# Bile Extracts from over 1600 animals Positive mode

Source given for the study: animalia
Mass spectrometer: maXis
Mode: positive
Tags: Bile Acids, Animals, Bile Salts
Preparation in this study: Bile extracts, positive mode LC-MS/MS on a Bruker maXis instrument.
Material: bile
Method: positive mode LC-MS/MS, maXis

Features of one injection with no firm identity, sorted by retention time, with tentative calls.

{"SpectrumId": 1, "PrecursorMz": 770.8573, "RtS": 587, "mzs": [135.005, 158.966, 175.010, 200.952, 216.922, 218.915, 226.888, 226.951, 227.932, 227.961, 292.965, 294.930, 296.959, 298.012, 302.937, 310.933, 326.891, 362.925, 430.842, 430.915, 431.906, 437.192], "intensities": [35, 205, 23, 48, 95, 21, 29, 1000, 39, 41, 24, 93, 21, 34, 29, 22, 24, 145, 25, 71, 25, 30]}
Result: Reads as salt cluster ion (C11H7O18F6Na10+). Estimated probability 0.90.

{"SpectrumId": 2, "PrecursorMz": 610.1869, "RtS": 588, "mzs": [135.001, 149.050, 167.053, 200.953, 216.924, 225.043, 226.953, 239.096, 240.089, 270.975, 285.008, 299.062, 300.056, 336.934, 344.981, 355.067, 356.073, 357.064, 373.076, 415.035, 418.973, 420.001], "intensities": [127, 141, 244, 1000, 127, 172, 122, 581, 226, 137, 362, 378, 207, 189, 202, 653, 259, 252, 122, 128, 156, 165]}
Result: Likely siloxane background ion. Estimated probability 0.95.

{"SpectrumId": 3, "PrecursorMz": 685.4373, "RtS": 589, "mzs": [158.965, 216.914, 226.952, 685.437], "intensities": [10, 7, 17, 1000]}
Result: The ion is C42H63NaO4P+. This ion alone may not settle the call.

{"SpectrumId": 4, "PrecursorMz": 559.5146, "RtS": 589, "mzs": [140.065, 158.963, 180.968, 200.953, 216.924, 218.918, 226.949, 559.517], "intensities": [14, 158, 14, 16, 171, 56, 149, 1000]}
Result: Likely inorganic or metal-containing ion. Estimated probability 0.80.

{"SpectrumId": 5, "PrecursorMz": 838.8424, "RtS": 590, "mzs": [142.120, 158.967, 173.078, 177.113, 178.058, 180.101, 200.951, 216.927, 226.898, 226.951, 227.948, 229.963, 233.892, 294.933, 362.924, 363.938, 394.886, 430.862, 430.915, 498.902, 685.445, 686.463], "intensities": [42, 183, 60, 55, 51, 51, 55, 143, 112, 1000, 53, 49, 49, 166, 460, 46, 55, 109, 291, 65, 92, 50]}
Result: Reads as salt cluster ion (C12H8O20F6Na11+). Estimated probability 0.89.

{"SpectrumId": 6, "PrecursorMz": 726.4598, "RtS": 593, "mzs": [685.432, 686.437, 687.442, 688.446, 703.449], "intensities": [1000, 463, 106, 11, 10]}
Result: Tentative formulas, best first: C35H68NO14+ (95% of fragment height).

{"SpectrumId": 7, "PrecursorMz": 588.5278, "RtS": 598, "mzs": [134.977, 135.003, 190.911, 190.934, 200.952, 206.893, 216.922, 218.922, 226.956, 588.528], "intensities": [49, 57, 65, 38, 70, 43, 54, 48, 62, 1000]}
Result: Ion formula probably C38H70NO3+. This scan alone may not settle the call.

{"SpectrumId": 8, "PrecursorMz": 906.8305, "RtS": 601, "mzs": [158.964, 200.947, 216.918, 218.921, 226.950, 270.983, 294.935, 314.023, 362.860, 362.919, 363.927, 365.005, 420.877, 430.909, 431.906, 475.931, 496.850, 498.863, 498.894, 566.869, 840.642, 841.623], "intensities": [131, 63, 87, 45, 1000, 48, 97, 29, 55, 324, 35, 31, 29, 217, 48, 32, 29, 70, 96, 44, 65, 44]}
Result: Reads as salt cluster ion (C13H13O26Na14+). This scan alone may not settle the call. Estimated probability 0.87.

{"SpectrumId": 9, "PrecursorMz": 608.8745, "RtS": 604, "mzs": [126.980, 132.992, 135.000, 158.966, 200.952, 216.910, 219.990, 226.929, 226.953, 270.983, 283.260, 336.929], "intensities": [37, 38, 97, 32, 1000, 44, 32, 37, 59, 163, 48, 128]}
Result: Likely inorganic or metal-containing ion. Estimated probability 0.80.

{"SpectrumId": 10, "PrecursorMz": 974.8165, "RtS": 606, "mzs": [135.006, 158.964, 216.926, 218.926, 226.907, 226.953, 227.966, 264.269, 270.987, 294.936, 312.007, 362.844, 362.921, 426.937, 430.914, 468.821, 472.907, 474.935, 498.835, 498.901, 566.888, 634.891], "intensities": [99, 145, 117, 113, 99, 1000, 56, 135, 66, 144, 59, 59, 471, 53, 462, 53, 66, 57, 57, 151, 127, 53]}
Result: Ion formula probably C63H108NO6+. This scan alone may not settle the call. Some main peaks are unassigned, so the spectrum may be mixed.

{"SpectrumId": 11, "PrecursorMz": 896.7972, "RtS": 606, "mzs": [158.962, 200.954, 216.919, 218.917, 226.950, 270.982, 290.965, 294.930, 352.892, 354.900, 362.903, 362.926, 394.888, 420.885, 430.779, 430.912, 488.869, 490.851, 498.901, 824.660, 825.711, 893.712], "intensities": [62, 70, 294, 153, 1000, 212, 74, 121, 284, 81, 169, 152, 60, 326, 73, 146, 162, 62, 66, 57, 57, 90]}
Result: Reads as salt cluster ion (C11H13N2O26Na10K2+). Estimated probability 0.59.

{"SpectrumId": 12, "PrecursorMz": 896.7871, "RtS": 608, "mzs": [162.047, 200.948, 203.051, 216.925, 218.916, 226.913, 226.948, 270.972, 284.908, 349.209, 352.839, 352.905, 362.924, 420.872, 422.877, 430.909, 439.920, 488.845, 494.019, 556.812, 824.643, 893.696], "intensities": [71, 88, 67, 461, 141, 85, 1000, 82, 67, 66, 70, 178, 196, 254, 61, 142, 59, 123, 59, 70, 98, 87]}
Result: Reads as salt cluster ion (C12H12O24ClNa14+). This scan alone may not settle the call. Estimated probability 0.83.

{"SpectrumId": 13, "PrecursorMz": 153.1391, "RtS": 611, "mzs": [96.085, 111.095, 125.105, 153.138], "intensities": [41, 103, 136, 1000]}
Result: The ion is C9H17N2+. This scan alone may not settle the call.

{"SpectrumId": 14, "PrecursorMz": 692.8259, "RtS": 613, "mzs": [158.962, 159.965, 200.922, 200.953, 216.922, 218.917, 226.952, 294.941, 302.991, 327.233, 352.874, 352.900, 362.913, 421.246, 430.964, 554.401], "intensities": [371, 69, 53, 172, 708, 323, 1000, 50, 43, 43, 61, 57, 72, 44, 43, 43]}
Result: Likely inorganic or metal-containing ion. Estimated probability 0.80.

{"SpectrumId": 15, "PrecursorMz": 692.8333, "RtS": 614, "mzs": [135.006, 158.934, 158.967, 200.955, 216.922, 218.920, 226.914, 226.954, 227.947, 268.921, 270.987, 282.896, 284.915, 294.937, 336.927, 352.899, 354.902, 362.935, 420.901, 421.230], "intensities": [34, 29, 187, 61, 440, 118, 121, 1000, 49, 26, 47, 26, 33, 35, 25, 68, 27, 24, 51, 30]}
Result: Likely inorganic or metal-containing ion. Estimated probability 0.80.

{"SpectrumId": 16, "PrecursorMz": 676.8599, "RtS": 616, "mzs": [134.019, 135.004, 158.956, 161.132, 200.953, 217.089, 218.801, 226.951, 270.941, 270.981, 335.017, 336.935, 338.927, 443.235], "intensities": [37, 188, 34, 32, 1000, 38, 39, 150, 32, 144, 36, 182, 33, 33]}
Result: Likely inorganic or metal-containing ion. Estimated probability 0.80.

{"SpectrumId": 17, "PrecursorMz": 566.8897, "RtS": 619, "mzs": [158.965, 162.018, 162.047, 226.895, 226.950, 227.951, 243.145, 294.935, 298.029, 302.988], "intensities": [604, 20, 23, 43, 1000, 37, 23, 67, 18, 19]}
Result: Reads as salt cluster ion (C8O8F12Na5+). Estimated probability 0.86.

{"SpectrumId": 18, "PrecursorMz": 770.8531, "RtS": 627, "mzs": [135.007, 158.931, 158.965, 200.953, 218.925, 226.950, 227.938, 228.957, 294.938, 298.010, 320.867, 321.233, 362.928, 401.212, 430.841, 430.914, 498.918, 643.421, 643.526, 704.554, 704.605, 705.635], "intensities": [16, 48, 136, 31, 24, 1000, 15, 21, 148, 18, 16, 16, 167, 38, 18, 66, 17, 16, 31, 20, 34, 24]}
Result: Reads as salt cluster ion (C11H7O18F6Na10+). This scan alone may not settle the call. Estimated probability 0.88.

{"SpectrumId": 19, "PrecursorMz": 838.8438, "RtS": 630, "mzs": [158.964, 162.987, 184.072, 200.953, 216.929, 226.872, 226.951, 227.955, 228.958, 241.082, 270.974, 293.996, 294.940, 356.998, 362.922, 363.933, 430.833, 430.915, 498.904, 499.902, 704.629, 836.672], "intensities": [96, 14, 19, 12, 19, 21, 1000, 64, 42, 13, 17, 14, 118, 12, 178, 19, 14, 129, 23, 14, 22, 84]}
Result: Reads as salt cluster ion (C12H8O20F6Na11+). Estimated probability 0.89.

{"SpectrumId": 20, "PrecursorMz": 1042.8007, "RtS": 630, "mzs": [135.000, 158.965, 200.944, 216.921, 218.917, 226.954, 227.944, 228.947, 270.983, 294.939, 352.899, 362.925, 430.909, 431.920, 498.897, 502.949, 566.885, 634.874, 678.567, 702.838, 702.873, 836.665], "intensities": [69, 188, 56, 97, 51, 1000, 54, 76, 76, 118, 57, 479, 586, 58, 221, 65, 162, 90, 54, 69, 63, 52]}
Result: Reads as salt cluster ion (C15H13O28F3Na15+). Estimated probability 0.95.

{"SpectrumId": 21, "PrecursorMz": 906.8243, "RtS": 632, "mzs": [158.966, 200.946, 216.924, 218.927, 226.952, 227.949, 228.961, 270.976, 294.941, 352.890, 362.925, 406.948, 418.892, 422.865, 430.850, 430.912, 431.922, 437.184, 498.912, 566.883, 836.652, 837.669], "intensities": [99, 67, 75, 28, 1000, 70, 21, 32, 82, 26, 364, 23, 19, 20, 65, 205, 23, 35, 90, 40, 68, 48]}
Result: Reads as salt cluster ion (C13H13O26Na14+). This scan alone may not settle the call. Estimated probability 0.88.

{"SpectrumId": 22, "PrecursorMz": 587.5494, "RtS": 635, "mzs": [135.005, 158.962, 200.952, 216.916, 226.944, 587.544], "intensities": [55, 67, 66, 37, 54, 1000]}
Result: Likely inorganic or metal-containing ion. This scan alone may not settle the call. Estimated probability 0.78.
